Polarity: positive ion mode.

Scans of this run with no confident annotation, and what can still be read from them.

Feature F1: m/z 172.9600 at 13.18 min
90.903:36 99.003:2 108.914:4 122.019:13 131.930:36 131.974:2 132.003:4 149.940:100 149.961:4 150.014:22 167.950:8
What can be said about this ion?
Likely inorganic or metal-containing ion.

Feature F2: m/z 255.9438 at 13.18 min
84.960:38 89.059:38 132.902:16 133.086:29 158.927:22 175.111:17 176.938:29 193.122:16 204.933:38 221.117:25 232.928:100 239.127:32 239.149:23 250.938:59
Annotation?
Likely inorganic or metal-containing ion. A better scan would help confirm this.

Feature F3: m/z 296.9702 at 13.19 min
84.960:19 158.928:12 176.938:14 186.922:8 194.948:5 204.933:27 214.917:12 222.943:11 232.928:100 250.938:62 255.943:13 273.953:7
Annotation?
Likely inorganic or metal-containing ion.

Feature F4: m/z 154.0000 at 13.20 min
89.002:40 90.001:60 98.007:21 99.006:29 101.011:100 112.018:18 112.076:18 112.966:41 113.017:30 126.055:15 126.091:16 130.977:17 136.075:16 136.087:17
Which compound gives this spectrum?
Unknown.

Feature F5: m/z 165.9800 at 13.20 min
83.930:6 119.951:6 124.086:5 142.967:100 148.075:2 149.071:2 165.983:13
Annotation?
Probably not a sample metabolite as such: iron adduct ion, FeC3H7N2ONa+.

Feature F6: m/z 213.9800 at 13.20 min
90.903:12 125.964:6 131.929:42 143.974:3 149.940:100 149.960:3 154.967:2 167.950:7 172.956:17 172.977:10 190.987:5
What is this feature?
Likely inorganic or metal-containing ion.

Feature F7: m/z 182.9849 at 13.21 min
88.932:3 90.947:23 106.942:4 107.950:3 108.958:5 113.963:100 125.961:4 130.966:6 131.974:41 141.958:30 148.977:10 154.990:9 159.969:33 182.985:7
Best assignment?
Probably not a sample metabolite as such: iron adduct ion, FeC5H7N2O2+.

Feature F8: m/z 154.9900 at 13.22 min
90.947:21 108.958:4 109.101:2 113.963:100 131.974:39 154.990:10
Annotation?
Probably not a sample metabolite as such: iron adduct ion, FeC4H7N2O+.
